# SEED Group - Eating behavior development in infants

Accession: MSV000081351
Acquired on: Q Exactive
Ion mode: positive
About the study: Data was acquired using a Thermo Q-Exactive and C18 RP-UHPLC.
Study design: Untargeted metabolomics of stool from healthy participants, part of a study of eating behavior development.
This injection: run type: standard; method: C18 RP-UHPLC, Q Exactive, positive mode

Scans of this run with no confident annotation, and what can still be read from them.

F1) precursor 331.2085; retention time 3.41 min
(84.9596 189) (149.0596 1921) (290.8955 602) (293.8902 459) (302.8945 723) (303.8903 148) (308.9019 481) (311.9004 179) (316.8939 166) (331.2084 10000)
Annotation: Composition C15H32NaO6+; not identified further. This ion alone may not settle the call.

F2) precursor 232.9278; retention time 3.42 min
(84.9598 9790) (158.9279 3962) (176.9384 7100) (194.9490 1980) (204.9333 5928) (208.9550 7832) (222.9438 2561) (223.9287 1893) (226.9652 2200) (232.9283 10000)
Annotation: Reads as inorganic or metal-containing ion.

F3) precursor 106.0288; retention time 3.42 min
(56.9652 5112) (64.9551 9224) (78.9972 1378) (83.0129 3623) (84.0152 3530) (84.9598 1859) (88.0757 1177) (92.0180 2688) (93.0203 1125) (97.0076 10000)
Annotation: No annotation.

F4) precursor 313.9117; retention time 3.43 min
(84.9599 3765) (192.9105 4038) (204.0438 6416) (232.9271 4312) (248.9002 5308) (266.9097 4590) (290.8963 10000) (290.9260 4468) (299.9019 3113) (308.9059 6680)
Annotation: Reads as inorganic or metal-containing ion.

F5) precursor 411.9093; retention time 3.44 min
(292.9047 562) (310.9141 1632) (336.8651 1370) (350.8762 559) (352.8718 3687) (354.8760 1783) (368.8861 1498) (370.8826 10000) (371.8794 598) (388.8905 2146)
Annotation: Reads as inorganic or metal-containing ion.

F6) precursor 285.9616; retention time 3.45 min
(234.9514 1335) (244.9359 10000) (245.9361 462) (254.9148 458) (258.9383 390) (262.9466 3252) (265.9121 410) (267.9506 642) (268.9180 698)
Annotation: Reads as inorganic or metal-containing ion.

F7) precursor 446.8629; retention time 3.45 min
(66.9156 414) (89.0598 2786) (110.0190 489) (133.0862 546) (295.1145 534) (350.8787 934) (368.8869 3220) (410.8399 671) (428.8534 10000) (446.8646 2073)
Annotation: Reads as inorganic or metal-containing ion.

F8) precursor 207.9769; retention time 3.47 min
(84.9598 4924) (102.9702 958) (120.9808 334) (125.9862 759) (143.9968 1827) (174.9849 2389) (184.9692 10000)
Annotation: Reads as inorganic or metal-containing ion.

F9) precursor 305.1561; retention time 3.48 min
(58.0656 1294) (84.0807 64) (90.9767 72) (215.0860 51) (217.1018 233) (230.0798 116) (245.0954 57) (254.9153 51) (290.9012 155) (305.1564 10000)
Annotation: Tentative composition C12H26NaO7+. This ion alone may not settle the call.

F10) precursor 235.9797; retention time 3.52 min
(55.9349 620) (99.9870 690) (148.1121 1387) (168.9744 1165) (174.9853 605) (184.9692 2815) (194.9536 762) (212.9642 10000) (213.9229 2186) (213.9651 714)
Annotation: Reads as inorganic or metal-containing ion.

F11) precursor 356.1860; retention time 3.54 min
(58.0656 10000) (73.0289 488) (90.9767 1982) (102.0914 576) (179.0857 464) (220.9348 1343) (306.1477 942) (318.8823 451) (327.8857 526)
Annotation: Tentative composition C21H26NO4+. A better scan would help confirm this.
Peak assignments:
58.0656 = C3H8N+
73.0289 = C3H5O2+
102.0914 = C5H12NO+
179.0857 = C14H11+
306.1477 = C20H20NO2+ loss of CH6O2

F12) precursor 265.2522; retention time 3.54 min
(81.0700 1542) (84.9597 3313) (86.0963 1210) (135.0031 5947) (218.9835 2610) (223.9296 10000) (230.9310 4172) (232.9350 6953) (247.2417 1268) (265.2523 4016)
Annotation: Mass differences fit H2O to 247.2417. Small ions: 81.0700 C6H9+.

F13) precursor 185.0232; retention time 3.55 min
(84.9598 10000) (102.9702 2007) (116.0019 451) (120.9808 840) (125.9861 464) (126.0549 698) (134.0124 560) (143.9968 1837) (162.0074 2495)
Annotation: Reads as calcium adduct ion (CaC5H9N2O3+).

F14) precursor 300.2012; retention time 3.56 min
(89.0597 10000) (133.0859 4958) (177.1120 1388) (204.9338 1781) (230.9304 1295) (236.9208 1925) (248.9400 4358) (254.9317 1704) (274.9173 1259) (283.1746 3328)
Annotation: Likely Hexaethylene glycol, OCCOCCOCCOCCOCCOCCO (C12H26O7, [M+NH4]+).
Peak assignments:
89.0597 = C4H9O2+ (*CCOCCO)
133.0859 = C6H13O3+ (*CCOCCOCCO)
283.1746 = C12H27O7+ loss of NH3
Structure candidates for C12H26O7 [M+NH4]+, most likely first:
Hexaethylene glycol, OCCOCCOCCOCCOCCOCCO (0.81)
other (0.19)

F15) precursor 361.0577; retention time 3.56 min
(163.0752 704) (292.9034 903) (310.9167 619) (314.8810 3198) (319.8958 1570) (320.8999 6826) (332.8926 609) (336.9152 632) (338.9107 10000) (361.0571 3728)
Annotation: Composition C13H14N4NaO5S+; not identified further. This ion alone may not settle the call. Some main peaks are unassigned, so the spectrum may be mixed.

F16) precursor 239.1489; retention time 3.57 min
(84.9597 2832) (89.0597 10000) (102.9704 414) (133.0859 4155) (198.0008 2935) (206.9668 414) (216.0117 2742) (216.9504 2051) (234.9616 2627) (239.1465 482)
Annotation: Likely pentaethylene glycol, OCCOCCOCCOCCOCCO (C10H22O6, [M+H]+).
Peak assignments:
89.0597 = C4H9O2+ (*CCOCCO)
133.0859 = C6H13O3+ (*CCOCCOCCO)
239.1465 = C10H23O6+ precursor
Structure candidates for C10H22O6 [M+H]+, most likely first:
pentaethylene glycol, OCCOCCOCCOCCOCCO (0.87)
other (0.13)

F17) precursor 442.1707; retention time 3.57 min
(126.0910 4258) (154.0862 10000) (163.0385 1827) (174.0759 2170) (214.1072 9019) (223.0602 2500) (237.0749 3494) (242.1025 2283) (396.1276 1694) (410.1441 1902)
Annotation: Formula candidates: C20H28NO10+ (score 0.77, explains 91%). Assuming C20H28NO10+: assigned ions: 410.1441 C19H24NO9+, 396.1276 C18H22NO9+, 242.1025 C11H16NO5+, 237.0749 C12H13O5+, 223.0602 C11H11O5+, 214.1072 C10H16NO4+, 174.0759 C7H12NO4+, 163.0385 C9H7O3+, 154.0862 C8H12NO2+. Mass differences fit CH4O to 410.1441, C2H6O to 396.1276.

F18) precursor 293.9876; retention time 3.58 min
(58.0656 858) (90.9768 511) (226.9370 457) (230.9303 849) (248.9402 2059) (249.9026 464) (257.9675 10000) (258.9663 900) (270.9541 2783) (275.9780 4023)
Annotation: Reads as inorganic or metal-containing ion.

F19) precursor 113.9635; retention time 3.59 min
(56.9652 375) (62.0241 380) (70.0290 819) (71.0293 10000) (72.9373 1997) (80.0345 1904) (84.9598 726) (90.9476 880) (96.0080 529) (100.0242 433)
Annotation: No annotation.

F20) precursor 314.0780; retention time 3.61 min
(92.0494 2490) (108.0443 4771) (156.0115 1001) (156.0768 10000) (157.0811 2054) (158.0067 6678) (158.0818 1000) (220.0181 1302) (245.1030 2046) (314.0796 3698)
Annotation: Small ions: 108.0443 C6H6NO+, 92.0494 C6H6N+.

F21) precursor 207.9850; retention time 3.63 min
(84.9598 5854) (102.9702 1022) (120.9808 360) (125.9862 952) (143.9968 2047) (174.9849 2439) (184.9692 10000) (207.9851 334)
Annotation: Reads as inorganic or metal-containing ion.

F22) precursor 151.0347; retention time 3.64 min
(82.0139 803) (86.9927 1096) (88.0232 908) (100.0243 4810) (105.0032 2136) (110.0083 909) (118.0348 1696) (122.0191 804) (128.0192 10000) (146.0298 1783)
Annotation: Reads as magnesium adduct ion (MgC5H7N2O2+). A better scan would help confirm this.

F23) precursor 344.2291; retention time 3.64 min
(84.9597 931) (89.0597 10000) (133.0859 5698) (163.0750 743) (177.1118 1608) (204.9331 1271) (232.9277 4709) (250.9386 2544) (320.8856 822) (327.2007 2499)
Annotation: Likely heptaethylene glycol, OCCOCCOCCOCCOCCOCCOCCO (C14H30O8, [M+NH4]+). Likely class: Organooxygen compounds.
Peak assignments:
89.0597 = C4H9O2+ (*CCOCCO)
133.0859 = C6H13O3+ (*CCOCCOCCO)
163.0750 = C10H11O2+
177.1118 = C8H17O4+ (*CCOCCOCCOCCO)
327.2007 = C14H31O8+ loss of NH3
Structure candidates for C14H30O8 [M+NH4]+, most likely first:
heptaethylene glycol, OCCOCCOCCOCCOCCOCCOCCO (0.90)
other (0.10)

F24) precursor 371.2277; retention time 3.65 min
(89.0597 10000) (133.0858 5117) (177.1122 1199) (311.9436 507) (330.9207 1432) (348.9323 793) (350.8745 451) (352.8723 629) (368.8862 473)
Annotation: Likely Octaethylene glycol, OCCOCCOCCOCCOCCOCCOCCOCCO (C16H34O9, [M+H]+).
Peak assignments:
89.0597 = C4H9O2+ (*CCOCCO)
133.0858 = C6H13O3+ (*CCOCCOCCO)
177.1122 = C8H17O4+ (*CCOCCOCCOCCO)
Structure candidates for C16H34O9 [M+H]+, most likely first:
Octaethylene glycol, OCCOCCOCCOCCOCCOCCOCCOCCO (0.89)
other (0.11)

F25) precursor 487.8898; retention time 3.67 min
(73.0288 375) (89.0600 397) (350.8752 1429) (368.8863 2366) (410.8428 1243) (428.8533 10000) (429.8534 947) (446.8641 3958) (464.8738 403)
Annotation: Reads as inorganic or metal-containing ion.

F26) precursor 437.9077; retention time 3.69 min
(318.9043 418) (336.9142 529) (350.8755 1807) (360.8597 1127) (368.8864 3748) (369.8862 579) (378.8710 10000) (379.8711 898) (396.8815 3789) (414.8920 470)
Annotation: Reads as inorganic or metal-containing ion.

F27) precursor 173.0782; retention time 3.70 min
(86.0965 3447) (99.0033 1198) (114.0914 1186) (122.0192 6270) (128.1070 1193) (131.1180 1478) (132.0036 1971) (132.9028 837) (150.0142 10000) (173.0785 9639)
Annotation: Not annotated.

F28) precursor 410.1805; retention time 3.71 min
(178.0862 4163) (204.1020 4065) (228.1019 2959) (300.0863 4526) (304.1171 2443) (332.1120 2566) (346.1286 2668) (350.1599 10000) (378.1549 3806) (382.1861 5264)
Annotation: Ion C20H28NO8+, likely [M+H]+ of C20H27NO8; structure open.
Peak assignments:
178.0862 = C10H12NO2+
204.1020 = C12H14NO2+
228.1019 = C14H14NO2+
304.1171 = C16H18NO5+
332.1120 = C17H18NO6+ loss of C3H10O2
346.1286 = C18H20NO6+ loss of C2H8O2
350.1599 = C18H24NO6+ loss of C2H4O2
378.1549 = C19H24NO7+ loss of CH4O
382.1861 = C19H28NO7+ loss of CO

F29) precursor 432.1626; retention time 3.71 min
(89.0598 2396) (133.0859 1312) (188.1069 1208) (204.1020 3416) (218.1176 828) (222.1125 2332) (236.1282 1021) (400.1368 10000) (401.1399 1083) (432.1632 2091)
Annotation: Ion C20H27NNaO8+, likely [M+Na]+ of C20H27NO8; structure open. This ion alone may not settle the call.
Peak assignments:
89.0598 = C4H9O2+
133.0859 = C6H13O3+
188.1069 = C12H14NO+
204.1020 = C12H14NO2+
218.1176 = C13H16NO2+
222.1125 = C12H16NO3+
236.1282 = C13H18NO3+
400.1368 = C19H23NNaO7+ loss of CH4O
432.1632 = C20H27NNaO8+ precursor

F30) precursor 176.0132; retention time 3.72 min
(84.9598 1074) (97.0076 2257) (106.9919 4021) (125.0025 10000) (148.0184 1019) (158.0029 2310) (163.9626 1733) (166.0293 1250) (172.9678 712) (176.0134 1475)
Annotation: Reads as calcium adduct ion (CaC6H6N3O+).

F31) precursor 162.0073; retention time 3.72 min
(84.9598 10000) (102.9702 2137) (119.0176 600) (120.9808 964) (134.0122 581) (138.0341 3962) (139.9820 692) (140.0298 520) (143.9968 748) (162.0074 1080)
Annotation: Reads as metal adduct ion.

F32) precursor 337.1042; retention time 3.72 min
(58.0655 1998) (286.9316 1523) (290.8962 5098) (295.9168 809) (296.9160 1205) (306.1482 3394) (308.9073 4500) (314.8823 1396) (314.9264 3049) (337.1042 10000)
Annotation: Composition C18H18NaO5+; not identified further. This ion alone may not settle the call. Some main peaks are unassigned, so the spectrum may be mixed.

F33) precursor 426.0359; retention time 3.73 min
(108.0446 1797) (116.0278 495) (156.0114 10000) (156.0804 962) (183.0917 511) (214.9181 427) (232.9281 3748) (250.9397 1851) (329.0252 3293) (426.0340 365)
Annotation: Tentative composition C15H16N5O4S3+.
Peak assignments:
108.0446 = C6H6NO+
116.0278 = C3H6N3S+
156.0114 = C6H6NO2S+
156.0804 = C11H10N+
329.0252 = C10H11N5O4S2+•
426.0340 = C15H16N5O4S3+ precursor

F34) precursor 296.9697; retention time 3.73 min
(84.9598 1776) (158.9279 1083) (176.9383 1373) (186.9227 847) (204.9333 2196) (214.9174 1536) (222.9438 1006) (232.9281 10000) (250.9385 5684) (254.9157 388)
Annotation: Reads as inorganic or metal-containing ion.
